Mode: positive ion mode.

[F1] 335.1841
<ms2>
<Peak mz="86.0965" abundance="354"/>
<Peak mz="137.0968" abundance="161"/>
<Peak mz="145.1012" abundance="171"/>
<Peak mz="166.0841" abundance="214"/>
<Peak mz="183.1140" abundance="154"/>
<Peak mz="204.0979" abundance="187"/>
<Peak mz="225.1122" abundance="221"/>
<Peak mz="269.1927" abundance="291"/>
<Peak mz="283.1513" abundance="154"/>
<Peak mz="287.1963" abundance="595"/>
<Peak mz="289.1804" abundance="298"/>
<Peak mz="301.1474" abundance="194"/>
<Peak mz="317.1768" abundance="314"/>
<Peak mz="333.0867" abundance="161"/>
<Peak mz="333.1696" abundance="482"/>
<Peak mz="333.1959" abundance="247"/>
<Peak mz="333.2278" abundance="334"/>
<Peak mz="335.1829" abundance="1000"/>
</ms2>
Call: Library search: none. No confident formula. Low-mass fragments fit 145.1012 C11H13+, 86.0965 C5H12N+. Possible markers: 86.0965 (leucine or isoleucine immonium). RT 193 s.

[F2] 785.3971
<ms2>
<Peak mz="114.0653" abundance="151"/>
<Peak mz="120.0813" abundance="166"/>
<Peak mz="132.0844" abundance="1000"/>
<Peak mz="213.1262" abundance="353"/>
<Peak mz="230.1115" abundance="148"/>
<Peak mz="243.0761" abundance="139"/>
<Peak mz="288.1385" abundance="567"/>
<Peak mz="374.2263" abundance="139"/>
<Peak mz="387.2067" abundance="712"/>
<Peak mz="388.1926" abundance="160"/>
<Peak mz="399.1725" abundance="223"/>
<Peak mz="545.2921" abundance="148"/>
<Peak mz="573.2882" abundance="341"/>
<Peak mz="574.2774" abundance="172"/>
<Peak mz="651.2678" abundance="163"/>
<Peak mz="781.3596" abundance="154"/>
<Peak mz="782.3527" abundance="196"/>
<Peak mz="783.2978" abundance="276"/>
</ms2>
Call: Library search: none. No confident formula. Low-mass fragments fit 120.0813 C8H10N+. Possible markers: 120.0813 (phenylalanine immonium). RT 197 s.

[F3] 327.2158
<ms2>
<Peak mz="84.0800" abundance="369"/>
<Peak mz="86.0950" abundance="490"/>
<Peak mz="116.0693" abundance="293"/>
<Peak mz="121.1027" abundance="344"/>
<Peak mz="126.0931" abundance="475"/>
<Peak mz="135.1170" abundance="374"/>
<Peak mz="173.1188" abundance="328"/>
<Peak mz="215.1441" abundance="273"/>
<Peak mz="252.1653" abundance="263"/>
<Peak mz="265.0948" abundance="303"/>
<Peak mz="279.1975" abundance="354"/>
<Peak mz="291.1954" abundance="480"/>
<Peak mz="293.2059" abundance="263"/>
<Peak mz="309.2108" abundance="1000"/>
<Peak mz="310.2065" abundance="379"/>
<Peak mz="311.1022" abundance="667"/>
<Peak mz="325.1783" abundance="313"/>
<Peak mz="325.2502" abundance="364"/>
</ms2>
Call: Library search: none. No confident formula. Losses from the precursor: 2 H2O to 291.1954. Low-mass fragments fit 135.1170 C10H15+, 84.0800 C5H10N+. Possible markers: 84.0800 (lysine or pipecolate immonium). RT 210 s.

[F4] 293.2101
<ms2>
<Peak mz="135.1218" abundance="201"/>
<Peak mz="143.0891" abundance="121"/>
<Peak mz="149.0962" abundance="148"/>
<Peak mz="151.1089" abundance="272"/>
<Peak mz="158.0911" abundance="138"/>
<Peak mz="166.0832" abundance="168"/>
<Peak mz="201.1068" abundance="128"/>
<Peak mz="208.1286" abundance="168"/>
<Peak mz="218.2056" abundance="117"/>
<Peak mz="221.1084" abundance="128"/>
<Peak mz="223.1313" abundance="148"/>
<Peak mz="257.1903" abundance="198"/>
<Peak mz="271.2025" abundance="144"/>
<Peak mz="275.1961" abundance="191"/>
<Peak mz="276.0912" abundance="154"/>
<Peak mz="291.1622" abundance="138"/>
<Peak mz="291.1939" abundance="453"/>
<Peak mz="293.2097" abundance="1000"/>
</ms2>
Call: Best ion formula, uncertain: C18H29O3+. May be an in-source fragment. RT 211 s.

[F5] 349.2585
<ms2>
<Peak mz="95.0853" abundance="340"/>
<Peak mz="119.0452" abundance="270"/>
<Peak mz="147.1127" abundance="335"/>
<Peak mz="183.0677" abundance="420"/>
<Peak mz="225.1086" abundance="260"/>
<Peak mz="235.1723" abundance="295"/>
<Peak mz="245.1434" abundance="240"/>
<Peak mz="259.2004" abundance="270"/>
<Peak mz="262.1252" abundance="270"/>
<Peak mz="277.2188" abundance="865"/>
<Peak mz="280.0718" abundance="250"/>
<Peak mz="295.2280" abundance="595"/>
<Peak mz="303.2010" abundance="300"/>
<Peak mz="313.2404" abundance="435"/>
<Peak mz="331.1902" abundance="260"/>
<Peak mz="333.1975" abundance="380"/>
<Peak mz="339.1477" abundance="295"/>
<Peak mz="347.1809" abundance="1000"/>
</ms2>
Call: Best ion formula, uncertain: C18H37O6+. This scan alone may not settle the call. Much of the strong signal is not assigned to this ion. RT 214 s.

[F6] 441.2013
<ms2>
<Peak mz="114.0632" abundance="39"/>
<Peak mz="117.0324" abundance="67" assignment="C8H5O+"/>
<Peak mz="120.0766" abundance="36"/>
<Peak mz="124.0431" abundance="50"/>
<Peak mz="136.0774" abundance="37"/>
<Peak mz="145.0282" abundance="210" assignment="C9H5O2+"/>
<Peak mz="149.0597" abundance="65" assignment="C9H9O2+"/>
<Peak mz="150.0901" abundance="36"/>
<Peak mz="177.0552" abundance="1000" assignment="C10H9O3+"/>
<Peak mz="178.0588" abundance="46"/>
<Peak mz="248.1224" abundance="38"/>
<Peak mz="265.1556" abundance="172" assignment="C14H21N2O3+ loss of C10H8O3"/>
<Peak mz="381.1368" abundance="39"/>
<Peak mz="393.9848" abundance="44"/>
<Peak mz="430.7120" abundance="39"/>
<Peak mz="439.1826" abundance="37"/>
<Peak mz="439.3051" abundance="94"/>
<Peak mz="441.2017" abundance="404" assignment="C24H29N2O6+ precursor"/>
</ms2>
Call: Tentatively Diferuloyl putrescine, COc1cc(C=CC(=O)NCCCCNC(=O)C=Cc2ccc(O)c(OC)c2)ccc1O or a related isomer (C24H28N2O6, [M+H]+). This scan alone may not settle the call. (p = 0.69). RT 223 s.
Possible structures for C24H28N2O6 [M+H]+ (probability): Diferuloyl putrescine, COc1cc(C=CC(=O)NCCCCNC(=O)C=Cc2ccc(O)c(OC)c2)ccc1O (0.31) | other (0.69)

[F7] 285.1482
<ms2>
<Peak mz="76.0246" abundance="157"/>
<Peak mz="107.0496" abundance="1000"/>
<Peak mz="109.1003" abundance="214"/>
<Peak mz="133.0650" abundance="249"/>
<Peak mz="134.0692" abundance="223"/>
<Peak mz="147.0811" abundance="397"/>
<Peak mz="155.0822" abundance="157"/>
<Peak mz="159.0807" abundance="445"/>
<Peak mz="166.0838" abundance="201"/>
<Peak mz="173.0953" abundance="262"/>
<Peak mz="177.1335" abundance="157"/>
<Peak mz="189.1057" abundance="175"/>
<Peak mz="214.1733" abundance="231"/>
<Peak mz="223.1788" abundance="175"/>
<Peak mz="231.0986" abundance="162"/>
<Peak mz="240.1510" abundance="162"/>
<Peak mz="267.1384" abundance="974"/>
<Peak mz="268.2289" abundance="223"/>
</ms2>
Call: Composition C18H21O3+; not identified further. Much of the strong signal is not assigned to this ion. RT 224 s.

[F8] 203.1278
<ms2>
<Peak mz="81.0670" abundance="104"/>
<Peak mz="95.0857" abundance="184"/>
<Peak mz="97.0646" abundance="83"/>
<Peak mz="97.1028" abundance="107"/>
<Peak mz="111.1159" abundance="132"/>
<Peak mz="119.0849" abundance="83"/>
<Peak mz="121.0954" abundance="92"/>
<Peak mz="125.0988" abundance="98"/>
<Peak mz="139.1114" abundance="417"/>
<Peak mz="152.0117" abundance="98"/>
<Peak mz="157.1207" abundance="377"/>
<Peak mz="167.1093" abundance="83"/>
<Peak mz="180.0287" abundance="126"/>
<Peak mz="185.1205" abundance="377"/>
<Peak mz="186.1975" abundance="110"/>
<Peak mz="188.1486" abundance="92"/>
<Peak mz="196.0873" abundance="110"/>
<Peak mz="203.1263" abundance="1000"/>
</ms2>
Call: Likely formula C10H18O4 ([M+H]+, ion C10H19O4+). RT 225 s.

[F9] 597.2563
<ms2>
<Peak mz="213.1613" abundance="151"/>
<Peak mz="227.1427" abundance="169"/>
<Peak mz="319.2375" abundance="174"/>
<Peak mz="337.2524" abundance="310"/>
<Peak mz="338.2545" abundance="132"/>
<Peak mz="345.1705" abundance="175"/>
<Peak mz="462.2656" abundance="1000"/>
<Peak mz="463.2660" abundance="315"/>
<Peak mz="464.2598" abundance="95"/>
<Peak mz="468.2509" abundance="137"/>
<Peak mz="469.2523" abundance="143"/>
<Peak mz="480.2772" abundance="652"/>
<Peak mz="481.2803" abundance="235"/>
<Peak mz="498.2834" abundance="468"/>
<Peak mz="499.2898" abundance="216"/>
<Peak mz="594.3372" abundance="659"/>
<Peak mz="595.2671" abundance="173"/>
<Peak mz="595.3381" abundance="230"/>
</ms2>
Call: Best ion formula, uncertain: C26H46NO10S2+. The selected precursor is its M+1 isotope peak. (p = 0.74). RT 236 s.

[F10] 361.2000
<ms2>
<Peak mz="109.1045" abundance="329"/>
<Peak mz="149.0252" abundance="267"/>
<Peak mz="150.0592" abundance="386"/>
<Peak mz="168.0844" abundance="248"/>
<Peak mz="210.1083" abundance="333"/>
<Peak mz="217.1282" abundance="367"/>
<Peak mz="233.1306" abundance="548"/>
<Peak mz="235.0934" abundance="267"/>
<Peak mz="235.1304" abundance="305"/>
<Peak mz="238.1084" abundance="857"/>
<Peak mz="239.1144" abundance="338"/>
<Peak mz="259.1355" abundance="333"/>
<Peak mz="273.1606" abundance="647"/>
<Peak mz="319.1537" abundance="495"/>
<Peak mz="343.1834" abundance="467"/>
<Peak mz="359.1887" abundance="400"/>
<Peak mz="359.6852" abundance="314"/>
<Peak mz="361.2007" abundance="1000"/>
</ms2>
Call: Best ion formula, uncertain: C21H29O5+. This scan alone may not settle the call. Much of the strong signal is not assigned to this ion. RT 238 s.

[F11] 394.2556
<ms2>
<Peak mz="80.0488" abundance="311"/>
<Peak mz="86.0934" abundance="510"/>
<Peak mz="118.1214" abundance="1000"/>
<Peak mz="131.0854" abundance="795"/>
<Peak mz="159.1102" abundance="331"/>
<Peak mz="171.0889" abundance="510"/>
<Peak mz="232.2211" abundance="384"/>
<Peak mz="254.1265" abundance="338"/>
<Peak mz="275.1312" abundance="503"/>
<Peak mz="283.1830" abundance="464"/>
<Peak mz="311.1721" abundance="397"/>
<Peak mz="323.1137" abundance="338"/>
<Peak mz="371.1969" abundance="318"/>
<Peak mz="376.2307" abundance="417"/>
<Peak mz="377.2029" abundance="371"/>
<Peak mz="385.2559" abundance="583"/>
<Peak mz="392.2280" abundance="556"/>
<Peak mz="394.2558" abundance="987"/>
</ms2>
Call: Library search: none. No confident formula. Low-mass fragments fit 131.0854 C10H11+, 80.0488 C5H6N+. RT 246 s.

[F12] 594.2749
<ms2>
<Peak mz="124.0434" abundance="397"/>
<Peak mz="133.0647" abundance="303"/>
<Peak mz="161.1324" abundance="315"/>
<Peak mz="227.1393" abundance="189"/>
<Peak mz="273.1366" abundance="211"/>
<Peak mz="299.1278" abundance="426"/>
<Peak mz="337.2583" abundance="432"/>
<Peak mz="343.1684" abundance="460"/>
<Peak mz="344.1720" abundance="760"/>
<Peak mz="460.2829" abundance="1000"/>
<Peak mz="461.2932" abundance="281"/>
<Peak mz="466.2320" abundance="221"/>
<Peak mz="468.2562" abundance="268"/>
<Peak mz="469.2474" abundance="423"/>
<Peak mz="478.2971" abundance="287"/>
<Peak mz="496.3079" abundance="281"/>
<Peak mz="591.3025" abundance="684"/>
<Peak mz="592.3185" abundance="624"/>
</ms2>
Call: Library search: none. No confident formula. Low-mass fragments fit 161.1324 C12H17+. RT 266 s.

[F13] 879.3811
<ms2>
<Peak mz="145.0275" abundance="91" assignment="C9H5O2+"/>
<Peak mz="177.0550" abundance="1000" assignment="C10H9O3+"/>
<Peak mz="248.1308" abundance="55"/>
<Peak mz="265.1584" abundance="70" assignment="C19H21O+"/>
<Peak mz="291.0646" abundance="127" assignment="C18H11O4+"/>
<Peak mz="293.2149" abundance="54"/>
<Peak mz="323.0943" abundance="322"/>
<Peak mz="324.0906" abundance="60"/>
<Peak mz="411.1863" abundance="67"/>
<Peak mz="422.1602" abundance="95" assignment="C24H24NO6+"/>
<Peak mz="439.1888" abundance="291" assignment="C29H27O4+"/>
<Peak mz="440.1820" abundance="72" assignment="C23H26N3O6+"/>
<Peak mz="587.2303" abundance="71" assignment="C35H31N4O5+"/>
<Peak mz="613.2200" abundance="125"/>
<Peak mz="615.2302" abundance="253"/>
<Peak mz="616.2356" abundance="107"/>
<Peak mz="876.3794" abundance="105"/>
<Peak mz="879.3818" abundance="666" assignment="C48H55N4O12+ precursor"/>
</ms2>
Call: Likely formula C48H54N4O12 ([M+H]+, ion C48H55N4O12+). (p = 0.70). RT 267 s.

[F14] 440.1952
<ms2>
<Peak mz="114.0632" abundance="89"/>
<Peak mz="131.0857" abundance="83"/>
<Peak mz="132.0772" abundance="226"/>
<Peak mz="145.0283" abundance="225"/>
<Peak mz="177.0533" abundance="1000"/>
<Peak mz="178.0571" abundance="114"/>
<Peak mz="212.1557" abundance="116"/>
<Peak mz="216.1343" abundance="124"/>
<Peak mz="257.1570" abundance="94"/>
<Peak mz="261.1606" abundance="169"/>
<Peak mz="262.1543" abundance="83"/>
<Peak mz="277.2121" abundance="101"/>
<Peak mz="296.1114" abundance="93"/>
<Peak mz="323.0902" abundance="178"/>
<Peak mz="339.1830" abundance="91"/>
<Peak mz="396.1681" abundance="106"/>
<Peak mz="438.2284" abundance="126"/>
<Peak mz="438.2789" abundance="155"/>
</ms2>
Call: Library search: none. No confident formula. Low-mass fragments fit 131.0857 C10H11+. RT 267 s.

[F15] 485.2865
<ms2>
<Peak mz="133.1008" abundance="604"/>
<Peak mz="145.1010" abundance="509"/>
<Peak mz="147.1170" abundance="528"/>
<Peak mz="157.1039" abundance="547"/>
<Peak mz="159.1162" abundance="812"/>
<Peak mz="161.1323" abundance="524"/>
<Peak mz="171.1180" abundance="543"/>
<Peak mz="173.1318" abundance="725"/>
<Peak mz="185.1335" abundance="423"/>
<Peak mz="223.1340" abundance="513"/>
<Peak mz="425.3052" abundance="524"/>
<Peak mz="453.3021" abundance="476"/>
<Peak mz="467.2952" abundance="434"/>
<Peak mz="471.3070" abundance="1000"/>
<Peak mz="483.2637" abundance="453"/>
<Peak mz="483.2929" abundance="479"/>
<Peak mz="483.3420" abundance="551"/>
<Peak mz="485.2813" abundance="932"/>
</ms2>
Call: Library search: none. No confident formula. Low-mass fragments fit 173.1318 C13H17+, 161.1323 C12H17+, 159.1162 C12H15+, 147.1170 C11H15+, 145.1010 C11H13+, 133.1008 C10H13+. RT 271 s.

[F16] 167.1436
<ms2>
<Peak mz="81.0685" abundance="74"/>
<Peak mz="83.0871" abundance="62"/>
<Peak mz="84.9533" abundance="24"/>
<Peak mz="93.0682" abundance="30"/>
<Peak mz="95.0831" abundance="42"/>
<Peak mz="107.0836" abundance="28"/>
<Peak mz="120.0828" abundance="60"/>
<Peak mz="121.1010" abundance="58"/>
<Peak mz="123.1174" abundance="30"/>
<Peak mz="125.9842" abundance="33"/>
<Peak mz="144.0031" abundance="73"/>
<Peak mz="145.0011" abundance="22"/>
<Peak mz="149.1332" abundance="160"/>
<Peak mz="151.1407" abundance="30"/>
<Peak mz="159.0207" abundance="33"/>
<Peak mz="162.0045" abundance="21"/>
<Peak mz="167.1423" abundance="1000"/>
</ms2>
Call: Composition C11H19O+; not identified further. RT 284 s.

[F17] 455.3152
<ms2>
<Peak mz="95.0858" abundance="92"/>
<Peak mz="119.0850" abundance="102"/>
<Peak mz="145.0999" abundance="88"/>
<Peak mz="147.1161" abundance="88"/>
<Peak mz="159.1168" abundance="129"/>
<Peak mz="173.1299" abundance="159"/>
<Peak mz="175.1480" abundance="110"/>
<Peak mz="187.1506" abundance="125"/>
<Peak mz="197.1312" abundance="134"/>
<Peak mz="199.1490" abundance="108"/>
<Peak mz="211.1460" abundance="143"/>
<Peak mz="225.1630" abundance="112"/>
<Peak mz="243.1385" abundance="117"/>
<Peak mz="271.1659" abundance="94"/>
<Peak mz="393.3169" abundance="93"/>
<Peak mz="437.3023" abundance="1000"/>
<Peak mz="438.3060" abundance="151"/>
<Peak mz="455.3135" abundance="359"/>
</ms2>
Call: Composition C29H43O4+; not identified further. RT 294 s.

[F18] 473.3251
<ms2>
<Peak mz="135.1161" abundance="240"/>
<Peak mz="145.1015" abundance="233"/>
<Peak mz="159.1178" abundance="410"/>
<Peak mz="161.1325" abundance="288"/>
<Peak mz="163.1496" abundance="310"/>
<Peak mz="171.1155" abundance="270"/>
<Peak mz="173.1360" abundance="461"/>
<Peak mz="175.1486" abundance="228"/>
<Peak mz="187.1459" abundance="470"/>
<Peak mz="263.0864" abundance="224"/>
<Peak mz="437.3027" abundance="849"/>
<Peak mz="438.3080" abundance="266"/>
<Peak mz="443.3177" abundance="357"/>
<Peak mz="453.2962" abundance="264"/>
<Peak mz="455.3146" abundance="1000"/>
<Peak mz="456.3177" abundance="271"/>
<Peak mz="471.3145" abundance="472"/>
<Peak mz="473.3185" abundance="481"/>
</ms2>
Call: Best ion formula, uncertain: C29H45O5+. RT 296 s.

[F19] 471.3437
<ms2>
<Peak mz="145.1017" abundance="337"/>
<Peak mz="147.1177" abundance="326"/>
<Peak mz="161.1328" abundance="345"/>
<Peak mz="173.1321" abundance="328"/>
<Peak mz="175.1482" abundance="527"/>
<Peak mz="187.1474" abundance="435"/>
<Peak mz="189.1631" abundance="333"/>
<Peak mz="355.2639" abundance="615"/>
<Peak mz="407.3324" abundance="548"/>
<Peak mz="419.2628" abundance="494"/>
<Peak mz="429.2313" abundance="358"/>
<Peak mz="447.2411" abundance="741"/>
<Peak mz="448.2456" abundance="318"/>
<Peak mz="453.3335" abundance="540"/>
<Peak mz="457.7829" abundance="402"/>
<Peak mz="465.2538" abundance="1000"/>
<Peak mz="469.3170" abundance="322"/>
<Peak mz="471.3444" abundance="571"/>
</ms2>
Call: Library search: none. No confident formula. Losses from the precursor: H2O to 453.3335. Low-mass fragments fit 173.1321 C13H17+, 161.1328 C12H17+, 145.1017 C11H13+. RT 303 s.

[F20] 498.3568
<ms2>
<Peak mz="93.0699" abundance="108" assignment="C7H9+"/>
<Peak mz="133.1029" abundance="158"/>
<Peak mz="134.1033" abundance="104"/>
<Peak mz="147.1197" abundance="205"/>
<Peak mz="159.1170" abundance="175" assignment="C12H15+"/>
<Peak mz="161.1302" abundance="130"/>
<Peak mz="173.1334" abundance="234"/>
<Peak mz="187.1492" abundance="169"/>
<Peak mz="191.1404" abundance="149"/>
<Peak mz="201.1628" abundance="130" assignment="C15H21+"/>
<Peak mz="203.1844" abundance="142"/>
<Peak mz="205.1594" abundance="625" assignment="C14H21O+"/>
<Peak mz="221.1910" abundance="157"/>
<Peak mz="421.3081" abundance="132" assignment="C29H41O2+ loss of C2H7NO2"/>
<Peak mz="439.3222" abundance="310" assignment="C29H43O3+ loss of C2H5NO"/>
<Peak mz="457.3305" abundance="1000" assignment="C29H45O4+ loss of C2H3N"/>
<Peak mz="458.3322" abundance="202"/>
<Peak mz="459.3456" abundance="135" assignment="C29H47O4+ loss of C2HN"/>
</ms2>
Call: Best ion formula, uncertain: C31H48NO4+. Another ion of the same compound would help confirm this. (p = 0.70). RT 312 s.

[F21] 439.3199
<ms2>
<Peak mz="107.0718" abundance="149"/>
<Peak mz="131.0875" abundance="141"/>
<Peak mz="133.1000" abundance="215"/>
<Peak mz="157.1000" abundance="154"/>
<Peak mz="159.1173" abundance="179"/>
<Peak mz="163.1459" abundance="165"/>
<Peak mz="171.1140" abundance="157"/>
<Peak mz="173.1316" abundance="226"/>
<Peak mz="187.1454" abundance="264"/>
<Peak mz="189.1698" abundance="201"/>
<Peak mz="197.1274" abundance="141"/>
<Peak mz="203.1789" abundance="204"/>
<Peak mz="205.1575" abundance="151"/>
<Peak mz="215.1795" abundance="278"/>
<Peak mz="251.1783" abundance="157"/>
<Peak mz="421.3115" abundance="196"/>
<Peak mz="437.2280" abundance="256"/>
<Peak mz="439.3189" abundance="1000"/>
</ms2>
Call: Best ion formula, uncertain: C29H43O3+. RT 312 s.

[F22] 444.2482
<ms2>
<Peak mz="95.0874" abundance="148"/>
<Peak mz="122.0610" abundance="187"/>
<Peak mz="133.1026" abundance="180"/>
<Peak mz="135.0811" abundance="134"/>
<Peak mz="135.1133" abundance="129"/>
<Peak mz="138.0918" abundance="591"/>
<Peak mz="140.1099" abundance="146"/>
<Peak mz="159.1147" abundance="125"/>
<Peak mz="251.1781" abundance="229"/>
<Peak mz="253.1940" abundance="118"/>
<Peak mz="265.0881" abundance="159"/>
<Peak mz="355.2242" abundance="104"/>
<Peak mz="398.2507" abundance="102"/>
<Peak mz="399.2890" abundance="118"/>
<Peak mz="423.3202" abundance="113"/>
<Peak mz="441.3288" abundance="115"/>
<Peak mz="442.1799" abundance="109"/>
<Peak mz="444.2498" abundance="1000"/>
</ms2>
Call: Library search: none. No confident formula. Low-mass fragments fit 138.0918 C8H12NO+, 135.0811 C9H11O+. RT 314 s.

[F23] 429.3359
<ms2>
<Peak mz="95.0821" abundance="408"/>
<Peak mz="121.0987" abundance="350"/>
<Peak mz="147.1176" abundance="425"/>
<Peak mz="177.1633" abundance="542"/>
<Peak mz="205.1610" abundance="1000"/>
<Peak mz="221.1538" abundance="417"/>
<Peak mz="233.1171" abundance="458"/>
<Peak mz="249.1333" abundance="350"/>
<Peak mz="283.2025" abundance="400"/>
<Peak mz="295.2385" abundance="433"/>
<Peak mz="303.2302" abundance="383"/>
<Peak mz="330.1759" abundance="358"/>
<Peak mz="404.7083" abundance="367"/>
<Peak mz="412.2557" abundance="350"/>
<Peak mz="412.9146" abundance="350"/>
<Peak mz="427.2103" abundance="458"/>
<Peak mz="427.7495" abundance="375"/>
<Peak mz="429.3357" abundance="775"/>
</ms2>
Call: Best ion formula, uncertain: C28H45O3+. Much of the strong signal is not assigned to this ion. RT 318 s.

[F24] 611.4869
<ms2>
<Peak mz="81.0695" abundance="32" assignment="C6H9+"/>
<Peak mz="95.0847" abundance="30" assignment="C7H11+"/>
<Peak mz="109.1004" abundance="57" assignment="C8H13+"/>
<Peak mz="121.0999" abundance="27"/>
<Peak mz="123.1151" abundance="32"/>
<Peak mz="133.0995" abundance="20"/>
<Peak mz="135.1157" abundance="40"/>
<Peak mz="149.1313" abundance="25" assignment="C11H17+"/>
<Peak mz="162.0521" abundance="26"/>
<Peak mz="163.1080" abundance="22"/>
<Peak mz="224.0568" abundance="34"/>
<Peak mz="243.2073" abundance="20"/>
<Peak mz="261.2215" abundance="73" assignment="C18H29O+"/>
<Peak mz="279.2310" abundance="169" assignment="C18H31O2+"/>
<Peak mz="297.2406" abundance="36"/>
<Peak mz="608.3557" abundance="24"/>
<Peak mz="609.4907" abundance="19"/>
<Peak mz="611.4871" abundance="1000" assignment="C36H67O7+ precursor"/>
</ms2>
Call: Best ion formula, uncertain: C36H67O7+. (p = 0.60). RT 366 s.

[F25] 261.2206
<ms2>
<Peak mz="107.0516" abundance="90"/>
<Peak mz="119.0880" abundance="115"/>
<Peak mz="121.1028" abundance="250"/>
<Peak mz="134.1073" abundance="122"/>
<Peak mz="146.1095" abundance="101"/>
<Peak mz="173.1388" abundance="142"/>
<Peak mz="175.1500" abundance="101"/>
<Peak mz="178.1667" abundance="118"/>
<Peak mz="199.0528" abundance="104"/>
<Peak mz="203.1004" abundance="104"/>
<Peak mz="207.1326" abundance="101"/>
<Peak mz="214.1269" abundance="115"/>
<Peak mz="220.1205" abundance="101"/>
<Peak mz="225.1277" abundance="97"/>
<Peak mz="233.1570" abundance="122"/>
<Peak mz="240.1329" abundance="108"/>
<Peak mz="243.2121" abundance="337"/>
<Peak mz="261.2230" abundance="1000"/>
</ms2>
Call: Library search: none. No confident formula. RT 368 s.

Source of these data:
Organism or sample type: Mus musculus
Instrument: maXis
Preparation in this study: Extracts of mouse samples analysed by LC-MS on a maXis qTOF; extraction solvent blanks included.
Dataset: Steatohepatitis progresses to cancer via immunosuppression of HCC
